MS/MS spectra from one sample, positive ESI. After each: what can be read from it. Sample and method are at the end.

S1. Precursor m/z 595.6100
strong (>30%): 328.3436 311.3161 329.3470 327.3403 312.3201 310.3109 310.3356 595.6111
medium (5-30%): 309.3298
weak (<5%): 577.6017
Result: Tentative composition C38H77N2O2+. What was isolated is the M+2 isotope of that ion. It comes off at 3784 s.

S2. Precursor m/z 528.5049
strong (>30%): 451.4441
medium (5-30%): 511.4617 423.4371 510.4986 115.0272 420.5068 142.9768 456.4178
weak (<5%): 419.4388 387.2678 437.5133 [C31H65+ loss of CHNO4] 311.2925 245.1683 402.2968 493.5812 409.4685 283.2455 269.2898 492.5437 509.5351 395.3807
Result: Tentative composition C32H66NO4+. It comes off at 3798 s.

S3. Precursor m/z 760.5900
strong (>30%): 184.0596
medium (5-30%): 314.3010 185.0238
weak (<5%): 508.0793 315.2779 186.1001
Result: Tentative composition C42H83NO8P+. It comes off at 3806 s.

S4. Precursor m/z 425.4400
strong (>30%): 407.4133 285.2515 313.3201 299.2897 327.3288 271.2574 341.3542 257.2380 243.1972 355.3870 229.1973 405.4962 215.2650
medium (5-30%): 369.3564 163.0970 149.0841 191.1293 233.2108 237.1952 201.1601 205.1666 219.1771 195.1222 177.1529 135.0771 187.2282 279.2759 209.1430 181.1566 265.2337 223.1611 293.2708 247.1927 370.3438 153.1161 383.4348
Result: Composition C28H57O2+; not identified further. This scan alone may not settle the call. Some main peaks are unassigned, so the spectrum may be mixed. It comes off at 3821 s.

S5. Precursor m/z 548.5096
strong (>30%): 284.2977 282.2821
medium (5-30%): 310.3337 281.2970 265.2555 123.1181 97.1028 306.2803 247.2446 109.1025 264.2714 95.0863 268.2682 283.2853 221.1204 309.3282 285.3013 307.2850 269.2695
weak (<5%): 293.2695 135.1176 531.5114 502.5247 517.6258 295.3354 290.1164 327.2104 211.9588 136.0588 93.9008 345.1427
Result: Ranked ion formulas (unconfirmed): C35H66NO3+ (score 0.51, explains 63%). If right, neutral C35H65NO3, [M+H]+. Assuming C35H66NO3+: fragments: 284.2977 C18H38NO+, 282.2821 C18H36NO+, 268.2682 C17H34NO+, 265.2555 C18H33O+, 264.2714 C18H34N+, 247.2446 C18H31+, 221.1204 C13H17O3+, 135.1176 C10H15+, 123.1181 C9H15+, 109.1025 C8H13+, 97.1028 C7H13+, 95.0863 C7H11+. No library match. It comes off at 3796 s.

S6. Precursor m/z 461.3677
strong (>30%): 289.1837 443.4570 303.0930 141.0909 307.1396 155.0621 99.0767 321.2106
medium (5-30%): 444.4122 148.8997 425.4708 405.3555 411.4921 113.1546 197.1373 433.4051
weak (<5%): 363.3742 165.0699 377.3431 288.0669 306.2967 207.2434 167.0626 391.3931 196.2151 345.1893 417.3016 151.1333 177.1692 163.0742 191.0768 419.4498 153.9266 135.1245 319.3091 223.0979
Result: Composition C29H49O4+; not identified further. This scan alone may not settle the call. Some main peaks are unassigned, so the spectrum may be mixed. It comes off at 3808 s.

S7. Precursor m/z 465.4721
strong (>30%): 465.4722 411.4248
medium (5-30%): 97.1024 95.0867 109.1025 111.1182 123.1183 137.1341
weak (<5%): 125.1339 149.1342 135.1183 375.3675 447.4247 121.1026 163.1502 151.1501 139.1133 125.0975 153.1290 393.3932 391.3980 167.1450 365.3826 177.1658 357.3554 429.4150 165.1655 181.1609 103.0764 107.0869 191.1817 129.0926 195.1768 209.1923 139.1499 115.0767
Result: Low-mass fragments fit 165.1655 C12H21+, 163.1502 C12H19+, 151.1501 C11H19+, 149.1342 C11H17+, 137.1341 C10H17+, 135.1183 C10H15+, 125.1339 C9H17+, 123.1183 C9H15+, 121.1026 C9H13+, 111.1182 C8H15+, 109.1025 C8H13+, 97.1024 C7H13+, 95.0867 C7H11+. Ranked ion formulas (unconfirmed): C31H61O2+ (score 0.41, explains 89%). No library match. It comes off at 3766 s.

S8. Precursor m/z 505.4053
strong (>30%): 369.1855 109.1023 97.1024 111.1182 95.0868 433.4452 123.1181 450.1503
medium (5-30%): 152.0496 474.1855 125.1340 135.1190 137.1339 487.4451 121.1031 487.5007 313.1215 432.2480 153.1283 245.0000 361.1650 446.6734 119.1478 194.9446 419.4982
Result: Low-mass fragments fit 137.1339 C10H17+, 135.1190 C10H15+, 125.1340 C9H17+, 123.1181 C9H15+, 121.1031 C9H13+, 111.1182 C8H15+, 109.1023 C8H13+, 97.1024 C7H13+, 95.0868 C7H11+. Formula: undetermined. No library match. It comes off at 3782 s.

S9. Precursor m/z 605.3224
strong (>30%): 335.1776 [C12H33O6P2+] 549.2860 279.1028 271.1971
medium (5-30%): 493.2622 297.1383 241.1033 [C19H13+] 215.1148 223.0724 243.1861 437.1623 159.0314
weak (<5%): 353.2064 343.1736 213.1914 399.1872 205.1003
Result: [M+H]+ of C33H50O6P2, probably Bis (2,4-di-tert-butylphenyl) pentaerythritol diphosphite, CC(C)(C)c1ccc(OP2OCC3(CO2)COP(Oc2ccc(C(C)(C)C)cc2C(C)(C)C)OC3)c(C(C)(C)C)c1. This scan alone may not settle the call. It comes off at 3826 s.
Chance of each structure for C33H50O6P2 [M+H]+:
0.73 Bis (2,4-di-tert-butylphenyl) pentaerythritol diphosphite, CC(C)(C)c1ccc(OP2OCC3(CO2)COP(Oc2ccc(C(C)(C)C)cc2C(C)(C)C)OC3)c(C(C)(C)C)c1
0.27 none of these

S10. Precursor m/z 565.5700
strong (>30%): 299.3091 [C18H39N2O+] 327.3404 [C20H43N2O+] 282.2823 [C18H36NO+] 310.3137 [C20H40NO+] 309.3297 [C20H41N2+] 281.2984 [C18H37N2+] 565.5726 [C36H73N2O2+ (precursor)]
weak (<5%): 107.0504 [C7H7O+] 547.5626
Result: [M+H]+ of C36H72N2O2; probably N-[2-(hexadecanoylamino)ethyl]octadecanamide, CCCCCCCCCCCCCCCCCC(=O)NCCNC(=O)CCCCCCCCCCCCCCC or a near isomer. It comes off at 3795 s.
Chance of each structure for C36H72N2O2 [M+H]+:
0.72 N-[2-(hexadecanoylamino)ethyl]octadecanamide, CCCCCCCCCCCCCCCCCC(=O)NCCNC(=O)CCCCCCCCCCCCCCC
0.28 none of these

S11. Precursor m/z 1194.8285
strong (>30%): 563.2335 731.4229 [C44H59O9+] 675.3600 [C40H51O9+] 619.2969 219.1765 [C15H23O+]
medium (5-30%): 787.4860 [C48H67O9+] 899.6105 [C56H83O9+] 843.5497 [C52H75O9+] 729.2965 [C41H45O12+] 415.1793 [C23H27O7+] 711.2872 527.3065 471.2423 [C27H35O7+] 205.1245 [C13H17O2+] 823.4137
weak (<5%): 879.4731 785.3599 767.3489 935.5400 163.1129
Result: Tentative composition C73H112NO12+. It comes off at 3777 s.

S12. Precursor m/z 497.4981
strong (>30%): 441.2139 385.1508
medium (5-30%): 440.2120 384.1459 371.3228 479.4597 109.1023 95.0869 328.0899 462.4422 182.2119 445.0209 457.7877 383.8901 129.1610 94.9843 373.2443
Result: Low-mass fragments fit 109.1023 C8H13+, 95.0869 C7H11+. Formula: undetermined. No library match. It comes off at 3819 s.

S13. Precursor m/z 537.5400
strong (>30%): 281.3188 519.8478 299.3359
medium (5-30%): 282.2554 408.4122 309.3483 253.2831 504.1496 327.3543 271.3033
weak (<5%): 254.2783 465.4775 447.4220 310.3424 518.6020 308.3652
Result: Composition C34H69N2O2+; not identified further. This scan alone may not settle the call. It comes off at 3775 s.

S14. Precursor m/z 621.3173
strong (>30%): 565.2532 [C29H43O7P2+ loss of C4H8] 509.2077
medium (5-30%): 335.1617 271.1895 433.1742 [C23H31O4P2+] 241.1651 279.0866
weak (<5%): 453.1189 215.1140
Result: Ion C33H51O7P2+, likely [M+H]+ of C33H50O7P2; structure open. Likely class: Benzene and substituted derivatives. This scan alone may not settle the call. It comes off at 3830 s.
Chance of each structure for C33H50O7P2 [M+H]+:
0.29 CC(C)(C)c1ccc(OP2OCC3(CO2)COP(=O)(Oc2ccc(C(C)(C)C)cc2C(C)(C)C)OC3)c(C(C)(C)C)c1
0.03 CC(C)(C)c1ccc(OP2(=O)OCC3(CO2)COP(=O)(c2ccc(C(C)(C)C)cc2C(C)(C)C)OC3)c(C(C)(C)C)c1 (in silico)
0.68 none of these

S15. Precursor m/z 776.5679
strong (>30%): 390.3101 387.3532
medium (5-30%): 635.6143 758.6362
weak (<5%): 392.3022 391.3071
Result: Composition C45H79NO7P+; not identified further. Likely class: Glycerophospholipids. This scan alone may not settle the call. It comes off at 3835 s.

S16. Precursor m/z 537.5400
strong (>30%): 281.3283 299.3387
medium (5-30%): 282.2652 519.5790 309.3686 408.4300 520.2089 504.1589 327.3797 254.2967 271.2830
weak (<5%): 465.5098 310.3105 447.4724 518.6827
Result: Composition C34H69N2O2+; not identified further. This scan alone may not settle the call. Some main peaks are unassigned, so the spectrum may be mixed. It comes off at 3774 s.

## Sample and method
Sample origin: Mus musculus
Mass spectrometer: LTQ Orbitrap Velos
Preparation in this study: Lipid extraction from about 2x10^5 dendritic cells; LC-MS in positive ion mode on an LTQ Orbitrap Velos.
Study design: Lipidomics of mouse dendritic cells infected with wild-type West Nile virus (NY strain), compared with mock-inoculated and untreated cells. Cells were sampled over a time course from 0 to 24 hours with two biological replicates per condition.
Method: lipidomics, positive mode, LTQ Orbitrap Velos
Time: 4 h
Treatment: mock inoculum
Material: dendritic cells
Study: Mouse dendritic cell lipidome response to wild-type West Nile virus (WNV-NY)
